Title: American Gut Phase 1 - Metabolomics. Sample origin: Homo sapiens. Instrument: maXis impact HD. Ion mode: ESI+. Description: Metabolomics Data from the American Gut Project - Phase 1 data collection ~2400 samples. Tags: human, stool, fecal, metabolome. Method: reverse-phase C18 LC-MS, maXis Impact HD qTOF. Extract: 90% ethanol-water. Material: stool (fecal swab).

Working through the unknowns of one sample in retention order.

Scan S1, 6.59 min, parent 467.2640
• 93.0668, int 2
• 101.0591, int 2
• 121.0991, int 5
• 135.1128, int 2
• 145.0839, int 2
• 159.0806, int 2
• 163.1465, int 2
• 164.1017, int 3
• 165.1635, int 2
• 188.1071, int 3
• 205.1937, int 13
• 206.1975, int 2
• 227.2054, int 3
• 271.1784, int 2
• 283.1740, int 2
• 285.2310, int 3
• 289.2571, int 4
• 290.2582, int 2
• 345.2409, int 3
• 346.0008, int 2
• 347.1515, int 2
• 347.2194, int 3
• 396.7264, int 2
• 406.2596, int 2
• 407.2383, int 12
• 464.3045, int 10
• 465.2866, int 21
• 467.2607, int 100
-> Best ion formula, uncertain: C23H40NaO8+. This scan alone may not settle the call.

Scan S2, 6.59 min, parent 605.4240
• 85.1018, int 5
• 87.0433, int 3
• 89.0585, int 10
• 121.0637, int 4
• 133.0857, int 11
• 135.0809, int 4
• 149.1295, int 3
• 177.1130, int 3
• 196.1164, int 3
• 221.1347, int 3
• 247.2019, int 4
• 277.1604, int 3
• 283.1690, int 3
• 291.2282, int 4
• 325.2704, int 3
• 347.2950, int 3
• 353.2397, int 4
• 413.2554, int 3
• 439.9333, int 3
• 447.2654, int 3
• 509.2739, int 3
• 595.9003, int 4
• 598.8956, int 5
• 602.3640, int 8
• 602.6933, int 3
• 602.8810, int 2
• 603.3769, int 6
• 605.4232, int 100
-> [M+Na]+ of C30H62O10; a weak lead is Polidocanol, CCCCCCCCCCCCOCCOCCOCCOCCOCCOCCOCCOCCOCCO or something close to it.

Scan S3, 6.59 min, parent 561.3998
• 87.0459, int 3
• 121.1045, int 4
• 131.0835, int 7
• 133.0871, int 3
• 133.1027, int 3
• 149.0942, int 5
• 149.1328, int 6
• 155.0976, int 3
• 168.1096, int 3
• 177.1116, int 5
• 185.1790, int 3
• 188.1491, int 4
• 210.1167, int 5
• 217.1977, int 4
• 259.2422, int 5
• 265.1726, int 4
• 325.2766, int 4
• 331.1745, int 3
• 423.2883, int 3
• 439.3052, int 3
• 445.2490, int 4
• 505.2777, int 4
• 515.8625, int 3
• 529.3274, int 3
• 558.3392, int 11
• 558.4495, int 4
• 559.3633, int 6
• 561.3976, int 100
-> Best ion formula, uncertain: C28H58NaO9+. This scan alone may not settle the call.

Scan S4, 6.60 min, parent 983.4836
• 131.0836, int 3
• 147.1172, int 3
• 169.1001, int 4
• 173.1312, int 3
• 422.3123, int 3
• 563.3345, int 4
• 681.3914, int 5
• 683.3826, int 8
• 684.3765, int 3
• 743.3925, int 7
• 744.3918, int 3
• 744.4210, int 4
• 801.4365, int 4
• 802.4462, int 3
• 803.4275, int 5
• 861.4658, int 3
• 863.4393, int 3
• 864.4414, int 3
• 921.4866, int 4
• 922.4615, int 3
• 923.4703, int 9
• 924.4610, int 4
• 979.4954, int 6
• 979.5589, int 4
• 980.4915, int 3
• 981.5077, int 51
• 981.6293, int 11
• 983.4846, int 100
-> The ion is C47H76NaO20+. This scan alone may not settle the call.

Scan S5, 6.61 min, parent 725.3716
• 87.0408, int 5
• 89.0571, int 6
• 93.0702, int 3 = C7H9+
• 131.0763, int 3
• 159.1183, int 4
• 161.1298, int 3
• 171.1191, int 5
• 175.1458, int 4
• 177.1146, int 3
• 199.1460, int 3
• 283.2383, int 5
• 425.2625, int 8
• 426.2687, int 8
• 485.2896, int 9
• 486.2996, int 4
• 543.3298, int 6
• 545.3041, int 7 = C29H46NaO8+
• 603.3385, int 4 = C30H51O12+
• 605.3325, int 22 = C33H49O10+
• 663.3679, int 9 = C34H56NaO11+ (loss of CH2O3)
• 664.3757, int 4 = C34H57NaO11+•
• 665.3536, int 37
• 666.3548, int 13
• 667.3738, int 5
• 721.4741, int 5
• 722.4785, int 4
• 723.3955, int 39
• 725.3716, int 100 = C35H58NaO14+ precursor
-> Best ion formula, uncertain: C35H58NaO14+. This scan alone may not settle the call.

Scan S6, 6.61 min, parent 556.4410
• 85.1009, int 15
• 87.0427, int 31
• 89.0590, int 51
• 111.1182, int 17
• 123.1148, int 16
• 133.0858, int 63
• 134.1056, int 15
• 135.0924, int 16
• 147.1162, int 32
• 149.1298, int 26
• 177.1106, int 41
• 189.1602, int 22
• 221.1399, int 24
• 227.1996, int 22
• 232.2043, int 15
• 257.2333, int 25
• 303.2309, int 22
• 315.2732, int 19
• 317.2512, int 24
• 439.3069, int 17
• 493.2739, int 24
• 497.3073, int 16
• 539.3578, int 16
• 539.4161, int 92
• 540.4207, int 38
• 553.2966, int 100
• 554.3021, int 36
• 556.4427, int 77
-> Best ion formula, uncertain: C28H62NO9+.

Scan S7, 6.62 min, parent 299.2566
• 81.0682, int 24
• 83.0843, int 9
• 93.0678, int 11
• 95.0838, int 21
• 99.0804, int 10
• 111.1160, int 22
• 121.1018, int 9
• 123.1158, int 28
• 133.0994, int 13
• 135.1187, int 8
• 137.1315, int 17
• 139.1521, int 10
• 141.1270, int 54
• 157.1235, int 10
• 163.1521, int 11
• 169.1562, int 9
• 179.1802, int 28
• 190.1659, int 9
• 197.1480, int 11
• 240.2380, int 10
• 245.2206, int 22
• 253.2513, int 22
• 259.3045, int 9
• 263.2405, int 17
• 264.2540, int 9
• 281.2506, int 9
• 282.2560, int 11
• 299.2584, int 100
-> Best ion formula, uncertain: C18H35O3+.

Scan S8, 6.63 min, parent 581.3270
• 89.0590, int 4 = C4H9O2+
• 133.0859, int 9 = C6H13O3+
• 144.0786, int 3
• 161.1208, int 3
• 177.1122, int 3 = C8H17O4+
• 188.1032, int 3
• 227.8074, int 3
• 241.2159, int 9 = C15H29O2+
• 265.1672, int 3
• 321.2637, int 3 = C17H37O5+
• 325.2662, int 4
• 326.2790, int 3
• 401.2698, int 8
• 402.2646, int 3
• 459.3084, int 3
• 461.2910, int 19 = C27H41O6+
• 462.2958, int 8
• 467.2359, int 3
• 519.3323, int 5
• 521.3088, int 19
• 522.3157, int 11
• 569.3439, int 3
• 578.3359, int 4
• 578.3693, int 4
• 578.6699, int 4
• 579.3023, int 4
• 579.3541, int 17
• 581.3304, int 100 = C29H50NaO10+ precursor
-> Best ion formula, uncertain: C29H50NaO10+. This scan alone may not settle the call.

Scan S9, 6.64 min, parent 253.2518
• 80.0552, int 3
• 81.0663, int 10
• 95.0837, int 7
• 97.1008, int 13 = C7H13+
• 100.0869, int 5
• 109.1007, int 12 = C8H13+
• 115.0520, int 3
• 123.1153, int 21
• 124.1176, int 3
• 125.1309, int 2
• 137.1289, int 6
• 138.1344, int 4
• 141.1275, int 54 = C9H17O+
• 142.1250, int 6
• 147.1112, int 4
• 151.1391, int 4
• 152.1512, int 3
• 155.1077, int 4
• 157.1572, int 3
• 165.1597, int 5
• 169.1614, int 6
• 171.1710, int 3
• 183.1718, int 4
• 206.1785, int 2
• 228.9144, int 3
• 235.2410, int 6 = C17H31+ (loss of H2O)
• 236.2446, int 5
• 253.2520, int 100 = C17H33O+ precursor
-> Best ion formula, uncertain: C17H33O+. This scan alone may not settle the call.

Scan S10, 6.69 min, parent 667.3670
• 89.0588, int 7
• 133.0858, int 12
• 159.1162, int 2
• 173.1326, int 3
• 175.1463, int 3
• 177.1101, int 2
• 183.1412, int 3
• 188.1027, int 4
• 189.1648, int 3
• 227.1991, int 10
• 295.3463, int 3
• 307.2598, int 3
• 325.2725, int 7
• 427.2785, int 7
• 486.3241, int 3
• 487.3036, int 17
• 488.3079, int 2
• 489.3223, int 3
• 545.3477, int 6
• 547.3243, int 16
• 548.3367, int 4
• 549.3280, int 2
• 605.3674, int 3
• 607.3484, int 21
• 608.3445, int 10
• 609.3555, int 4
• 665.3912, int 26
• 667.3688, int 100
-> Precursor loses C6H12O6 to 487.3036. Low-mass fragments fit 173.1326 C13H17+, 159.1162 C12H15+, 89.0588 C4H9O2+. Commonly read as 89.0588 (polyethylene glycol unit), though other structures fit.

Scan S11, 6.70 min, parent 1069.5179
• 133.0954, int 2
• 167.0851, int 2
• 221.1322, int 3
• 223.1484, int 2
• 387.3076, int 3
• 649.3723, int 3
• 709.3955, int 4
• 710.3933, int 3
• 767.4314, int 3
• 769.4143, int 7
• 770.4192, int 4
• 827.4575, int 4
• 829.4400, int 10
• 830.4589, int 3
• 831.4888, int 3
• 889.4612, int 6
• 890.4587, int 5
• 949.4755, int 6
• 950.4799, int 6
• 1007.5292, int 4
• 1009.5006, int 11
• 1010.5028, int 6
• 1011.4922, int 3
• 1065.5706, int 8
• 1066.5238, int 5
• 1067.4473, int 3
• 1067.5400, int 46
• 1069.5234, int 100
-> Best ion formula, uncertain: C51H82NaO22+.

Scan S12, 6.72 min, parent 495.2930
• 81.0700, int 2 = C6H9+
• 109.1038, int 1
• 117.0910, int 2 = C6H13O2+
• 121.0661, int 1
• 134.0889, int 1
• 135.1161, int 1 = C10H15+
• 147.1170, int 2 = C11H15+
• 149.1275, int 2
• 167.0859, int 1 = C13H11+
• 186.1250, int 1
• 233.2252, int 4 = C17H29+
• 253.2035, int 1
• 281.1371, int 1
• 293.2527, int 1
• 316.2222, int 1
• 317.2764, int 1
• 373.2769, int 3
• 375.2497, int 14 = C21H36NaO4+
• 376.2655, int 1
• 419.2167, int 1
• 433.2976, int 2
• 435.2730, int 12
• 436.2780, int 7
• 481.2603, int 1
• 492.2922, int 1
• 493.2010, int 2
• 493.3056, int 5
• 495.2928, int 100 = C25H44NaO8+ precursor
-> Best ion formula, uncertain: C25H44NaO8+.

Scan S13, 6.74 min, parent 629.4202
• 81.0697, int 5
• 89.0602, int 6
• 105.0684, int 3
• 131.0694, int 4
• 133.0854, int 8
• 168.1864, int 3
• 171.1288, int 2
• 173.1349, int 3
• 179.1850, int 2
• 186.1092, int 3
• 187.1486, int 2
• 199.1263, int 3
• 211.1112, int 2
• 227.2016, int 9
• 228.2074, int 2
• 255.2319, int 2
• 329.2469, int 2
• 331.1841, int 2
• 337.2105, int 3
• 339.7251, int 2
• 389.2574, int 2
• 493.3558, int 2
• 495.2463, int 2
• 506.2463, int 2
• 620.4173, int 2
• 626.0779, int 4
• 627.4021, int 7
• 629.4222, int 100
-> Low-mass fragments fit 89.0602 C4H9O2+, 81.0697 C6H9+. Commonly read as 89.0602 (polyethylene glycol unit), though other structures fit.

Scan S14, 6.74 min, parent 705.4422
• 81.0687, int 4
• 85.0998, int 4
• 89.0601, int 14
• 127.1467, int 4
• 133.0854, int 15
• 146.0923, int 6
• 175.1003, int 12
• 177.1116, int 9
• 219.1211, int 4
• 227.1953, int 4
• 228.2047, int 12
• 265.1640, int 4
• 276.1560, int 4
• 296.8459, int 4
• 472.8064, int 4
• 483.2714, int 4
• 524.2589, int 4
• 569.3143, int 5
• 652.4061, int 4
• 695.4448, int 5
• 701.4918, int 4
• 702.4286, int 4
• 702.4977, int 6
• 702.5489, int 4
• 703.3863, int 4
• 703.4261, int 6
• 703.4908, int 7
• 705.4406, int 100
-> Best ion formula, uncertain: C36H65O13+.

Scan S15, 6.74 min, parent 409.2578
• 109.0977, int 3
• 123.1132, int 5
• 123.9396, int 3
• 136.0743, int 3
• 143.0830, int 3
• 163.1517, int 4
• 165.0930, int 3
• 165.9959, int 3
• 195.1829, int 2
• 230.1360, int 4
• 233.1334, int 3
• 241.1508, int 2
• 263.1649, int 3 = C16H23O3+
• 271.1445, int 3
• 287.2188, int 3
• 289.2090, int 9
• 295.1475, int 3
• 332.2640, int 3
• 337.1676, int 2
• 347.2095, int 3
• 347.2538, int 3
• 349.2349, int 38 = C21H33O4+ (loss of C2H4O2)
• 350.2330, int 3
• 353.1883, int 3
• 378.7194, int 3
• 406.3655, int 4
• 407.2738, int 6
• 409.2571, int 100 = C23H37O6+ precursor
-> Best ion formula, uncertain: C23H37O6+.
Structure candidates for C23H36O6 [M+H]+, most likely first: CC(=O)OC1CCC2(C)C(CCC3(C)CCCC3OC(C)=O)C(=O)CCC2(O)C1: 0.10; none of these: 0.90

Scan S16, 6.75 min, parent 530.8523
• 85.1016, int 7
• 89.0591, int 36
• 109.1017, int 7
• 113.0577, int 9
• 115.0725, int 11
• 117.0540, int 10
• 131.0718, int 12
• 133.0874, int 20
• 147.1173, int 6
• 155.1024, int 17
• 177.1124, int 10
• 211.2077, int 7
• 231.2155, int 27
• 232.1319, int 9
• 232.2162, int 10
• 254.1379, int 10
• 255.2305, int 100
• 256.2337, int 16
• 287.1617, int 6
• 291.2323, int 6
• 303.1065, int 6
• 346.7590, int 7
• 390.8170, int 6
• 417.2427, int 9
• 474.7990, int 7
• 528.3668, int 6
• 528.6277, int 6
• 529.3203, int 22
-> Low-mass fragments fit 147.1173 C11H15+, 117.0540 C5H9O3+, 109.1017 C8H13+, 89.0591 C4H9O2+, 85.1016 C6H13+. Commonly read as 89.0591 (polyethylene glycol unit), though other structures fit.

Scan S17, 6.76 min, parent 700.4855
• 81.0693, int 12 = C6H9+
• 87.0423, int 24
• 89.0599, int 30 = C4H9O2+
• 117.0692, int 10 = C9H9+
• 133.0848, int 32 = C6H13O3+
• 135.0928, int 9
• 135.1149, int 9
• 146.0967, int 11
• 155.0983, int 15
• 177.1121, int 24 = C8H17O4+
• 219.1239, int 10 = C13H17NO2+•
• 227.1999, int 100 = C14H27O2+
• 228.2021, int 7
• 255.2314, int 10 = C16H31O2+
• 283.2389, int 9
• 341.2862, int 10
• 479.2748, int 7
• 578.3381, int 9
• 637.3509, int 9
• 696.7441, int 8
• 696.9095, int 7
• 697.0829, int 11
• 697.3826, int 43
• 697.4422, int 24
• 697.9299, int 10
• 698.3760, int 28
• 698.4390, int 15
• 700.4857, int 45 = C34H70NO13+ precursor
-> [M+NH4]+ of C34H66O13; a weak lead is CCCCCCCCCCCC(=O)OCCOCCOCCOCCOCCOCCOCCOCCOCCOCCOC(C)=O or something close to it. This scan alone may not settle the call.
Structure candidates for C34H66O13 [M+NH4]+, most likely first: CCCCCCCCCCCC(=O)OCCOCCOCCOCCOCCOCCOCCOCCOCCOCCOC(C)=O: 0.69; CCCCCCCCCCCC(=O)OCCOCCOCCOCCOCCOCCOCCOCCOCCOCCC(=O)OC: 0.03; none of these: 0.28

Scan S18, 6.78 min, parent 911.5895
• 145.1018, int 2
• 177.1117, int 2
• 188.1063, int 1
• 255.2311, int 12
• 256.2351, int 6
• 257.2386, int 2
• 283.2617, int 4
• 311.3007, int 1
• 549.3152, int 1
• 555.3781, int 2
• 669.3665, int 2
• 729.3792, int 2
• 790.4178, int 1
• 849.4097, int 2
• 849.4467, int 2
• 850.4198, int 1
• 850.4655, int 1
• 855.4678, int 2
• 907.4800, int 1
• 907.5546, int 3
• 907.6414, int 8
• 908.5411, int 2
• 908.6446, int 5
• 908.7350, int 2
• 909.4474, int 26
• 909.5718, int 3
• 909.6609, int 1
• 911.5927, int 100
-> The ion is C44H88NaO17+. This ion alone may not settle the call.

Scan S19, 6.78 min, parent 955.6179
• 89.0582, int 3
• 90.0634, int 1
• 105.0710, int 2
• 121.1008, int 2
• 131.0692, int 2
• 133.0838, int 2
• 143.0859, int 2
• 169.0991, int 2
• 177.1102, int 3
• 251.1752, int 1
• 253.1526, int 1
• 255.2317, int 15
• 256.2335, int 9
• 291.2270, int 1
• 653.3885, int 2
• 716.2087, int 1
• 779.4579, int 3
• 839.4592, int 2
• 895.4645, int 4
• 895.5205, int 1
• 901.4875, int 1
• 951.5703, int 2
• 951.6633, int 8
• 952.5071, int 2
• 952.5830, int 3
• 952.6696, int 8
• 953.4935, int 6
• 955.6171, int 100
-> The ion is C46H92NaO18+. This ion alone may not settle the call.
